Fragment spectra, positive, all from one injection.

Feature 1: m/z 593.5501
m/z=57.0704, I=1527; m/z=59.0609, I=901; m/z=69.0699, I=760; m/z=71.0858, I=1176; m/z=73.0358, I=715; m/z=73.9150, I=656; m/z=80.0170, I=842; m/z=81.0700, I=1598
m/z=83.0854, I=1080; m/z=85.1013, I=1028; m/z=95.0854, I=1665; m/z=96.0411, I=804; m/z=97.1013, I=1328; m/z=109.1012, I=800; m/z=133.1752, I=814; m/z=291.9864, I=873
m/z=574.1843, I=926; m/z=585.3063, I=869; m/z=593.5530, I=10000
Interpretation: Ion formula probably C38H73O4+. Confidence 0.75.
Annotated peaks: 593.5530 precursor; 109.1012 C8H13+; 97.1013 C7H13+; 95.0854 C7H11+; 85.1013 C6H13+; 83.0854 C6H11+; 81.0700 C6H9+; 71.0858 C5H11+; 69.0699 C5H9+; 57.0704 C4H9+

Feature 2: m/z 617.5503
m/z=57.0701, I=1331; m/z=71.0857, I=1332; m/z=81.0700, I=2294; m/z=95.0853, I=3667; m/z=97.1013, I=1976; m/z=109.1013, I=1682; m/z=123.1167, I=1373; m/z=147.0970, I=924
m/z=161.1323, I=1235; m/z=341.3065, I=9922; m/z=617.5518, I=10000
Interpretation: Ion formula probably C40H73O4+. A better scan would help confirm this. Confidence 0.84.
Annotated peaks: 617.5518 precursor; 341.3065 C21H41O3+; 161.1323 C12H17+; 123.1167 C9H15+; 109.1013 C8H13+; 97.1013 C7H13+; 95.0853 C7H11+; 81.0700 C6H9+; 71.0857 C5H11+; 57.0701 C4H9+

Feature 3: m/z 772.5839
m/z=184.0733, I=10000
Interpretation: Ion formula probably C43H83NO8P+.
Annotated peaks: 184.0733 C5H15NO4P+

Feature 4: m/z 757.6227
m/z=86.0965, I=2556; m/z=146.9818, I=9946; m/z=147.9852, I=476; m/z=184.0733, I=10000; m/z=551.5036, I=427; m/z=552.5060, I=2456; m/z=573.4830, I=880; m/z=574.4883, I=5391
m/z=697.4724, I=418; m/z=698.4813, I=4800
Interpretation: [M+H]+ of SM 38:2;O2, C43H85N2O6P.

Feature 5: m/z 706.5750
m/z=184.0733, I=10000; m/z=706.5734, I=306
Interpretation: Ion C39H81NO7P+, likely [M+H]+ of C39H80NO7P; structure open. Confidence 0.89.
Annotated peaks: 706.5734 precursor; 184.0733 C5H15NO4P+

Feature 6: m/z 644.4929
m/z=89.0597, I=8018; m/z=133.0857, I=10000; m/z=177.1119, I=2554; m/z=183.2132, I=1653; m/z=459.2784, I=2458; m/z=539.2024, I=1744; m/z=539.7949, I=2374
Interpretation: Ion C32H70NO11+, likely [M+NH4]+ of C32H66O11; structure open. Confidence 0.87.
Structure candidates for C32H66O11 [M+NH4]+, most likely first: 0.37 CCCCCCCCCCCCOCCOCCOCCOCCOCCOCCOCCOCCOCCOCCO; 0.06 CC(C)CC(C)CC(CC(C)C)OCCOCCOCCOCCOCCOCCOCCOCCOCCOCCO; 0.04 CCCCCCCCCCC(C)OCCOCCOCCOCCOCCOCCOCCOCCOCCOCCO (in silico); 0.53 not listed
Annotated peaks: 459.2784 C20H43O11+; 177.1119 C8H17O4+; 133.0857 C6H13O3+; 89.0597 C4H9O2+

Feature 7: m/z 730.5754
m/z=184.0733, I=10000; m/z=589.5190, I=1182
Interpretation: Ion formula probably C41H81NO7P+.
Annotated peaks: 589.5190 C38H69O4+; 184.0733 C5H15NO4P+

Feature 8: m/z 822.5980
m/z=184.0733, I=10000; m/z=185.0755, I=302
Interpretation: Ion formula probably C47H85NO8P+. Confidence 0.73.
Annotated peaks: 184.0733 C5H15NO4P+

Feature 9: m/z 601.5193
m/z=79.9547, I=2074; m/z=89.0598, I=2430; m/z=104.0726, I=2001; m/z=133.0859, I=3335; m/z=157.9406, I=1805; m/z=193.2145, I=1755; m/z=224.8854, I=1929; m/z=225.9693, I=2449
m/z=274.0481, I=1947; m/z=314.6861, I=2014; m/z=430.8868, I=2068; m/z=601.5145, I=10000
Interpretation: Ion formula probably C37H70NaO4+. This ion alone may not settle the call. Some main peaks are unassigned, so the spectrum may be mixed.

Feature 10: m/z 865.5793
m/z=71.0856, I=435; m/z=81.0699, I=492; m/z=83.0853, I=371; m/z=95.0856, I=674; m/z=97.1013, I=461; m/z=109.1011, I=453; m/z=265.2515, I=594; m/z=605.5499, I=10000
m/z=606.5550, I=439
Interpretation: Ion C45H86O13P+, likely [M+H]+ of C45H85O13P; structure open. Confidence 0.90.
Annotated peaks: 605.5499 C39H73O4+; 265.2515 C18H33O+; 109.1011 C8H13+; 97.1013 C7H13+; 95.0856 C7H11+; 81.0699 C6H9+; 71.0856 C5H11+

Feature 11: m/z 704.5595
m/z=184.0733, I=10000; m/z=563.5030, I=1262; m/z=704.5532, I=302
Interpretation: [M+H]+ of PC O-31:1, C39H78NO7P. A better scan would help confirm this. Confidence 0.92.
Annotated peaks: 704.5532 precursor; 563.5030 C36H67O4+; 184.0733 C5H15NO4P+

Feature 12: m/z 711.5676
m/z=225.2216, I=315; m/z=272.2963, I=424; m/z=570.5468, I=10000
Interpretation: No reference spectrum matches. Formula candidates: C44H75N2O5+, score 0.20. Losses from the precursor: C2H8NO4P to 570.5468.

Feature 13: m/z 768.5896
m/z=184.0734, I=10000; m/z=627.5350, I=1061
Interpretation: Ion C44H83NO7P+, likely [M+H]+ of C44H82NO7P; structure open. Confidence 0.86.
Annotated peaks: 627.5350 C41H71O4+; 184.0734 C5H15NO4P+

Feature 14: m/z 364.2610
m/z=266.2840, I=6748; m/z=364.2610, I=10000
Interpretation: Ion formula probably C18H39NO4P+. May be an in-source fragment. Confidence 0.84.
Annotated peaks: 364.2610 precursor; 266.2840 C18H36N+

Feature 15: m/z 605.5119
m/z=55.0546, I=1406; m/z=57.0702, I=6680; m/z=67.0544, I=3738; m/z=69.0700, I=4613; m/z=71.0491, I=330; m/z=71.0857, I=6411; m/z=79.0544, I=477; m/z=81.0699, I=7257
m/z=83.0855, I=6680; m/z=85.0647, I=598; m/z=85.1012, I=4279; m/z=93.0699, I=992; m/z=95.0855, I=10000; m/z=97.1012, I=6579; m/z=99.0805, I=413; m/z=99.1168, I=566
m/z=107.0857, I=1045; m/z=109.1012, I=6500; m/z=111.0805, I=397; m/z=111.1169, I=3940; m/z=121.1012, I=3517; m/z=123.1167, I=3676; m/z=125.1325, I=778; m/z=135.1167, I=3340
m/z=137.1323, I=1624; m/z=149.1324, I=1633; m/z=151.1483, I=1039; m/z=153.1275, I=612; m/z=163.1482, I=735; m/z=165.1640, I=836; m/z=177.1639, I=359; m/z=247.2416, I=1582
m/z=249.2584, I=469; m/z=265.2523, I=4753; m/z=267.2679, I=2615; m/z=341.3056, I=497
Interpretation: Ion formula probably C36H70NaO5+.
Annotated peaks: 341.3056 C21H41O3+; 267.2679 C18H35O+; 265.2523 C18H33O+; 249.2584 C18H33+; 247.2416 C18H31+; 165.1640 C12H21+; 163.1482 C12H19+; 153.1275 C10H17O+; 151.1483 C11H19+; 149.1324 C11H17+; 137.1323 C10H17+; 135.1167 C10H15+; 125.1325 C9H17+; 123.1167 C9H15+; 121.1012 C9H13+; 111.1169 C8H15+; 109.1012 C8H13+; 107.0857 C8H11+; 99.1168 C7H15+; 99.0805 C6H11O+; 97.1012 C7H13+; 95.0855 C7H11+; 93.0699 C7H9+; 85.1012 C6H13+; 85.0647 C5H9O+; 83.0855 C6H11+; 81.0699 C6H9+; 79.0544 C6H7+; 71.0857 C5H11+; 69.0700 C5H9+; 67.0544 C5H7+; 57.0702 C4H9+; 55.0546 C4H7+

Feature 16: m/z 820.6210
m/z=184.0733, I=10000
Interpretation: Ion C48H87NO7P+, likely [M+H]+ of C48H86NO7P; structure open. Confidence 0.85.
Annotated peaks: 184.0733 C5H15NO4P+

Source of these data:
Species: Homo sapiens
Mass spectrometer: Thermo Q Exactive Orbitrap
Study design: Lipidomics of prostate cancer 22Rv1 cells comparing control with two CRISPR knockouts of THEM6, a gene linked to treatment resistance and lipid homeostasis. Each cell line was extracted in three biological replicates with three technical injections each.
Genotype: THEM6 knockout 1 (CRISPR)
Material: prostate cancer cells
Extract: butanol-methanol 1:1
Strain: 22Rv1
This injection: condition: 22rv1_T6_KO1
Dataset: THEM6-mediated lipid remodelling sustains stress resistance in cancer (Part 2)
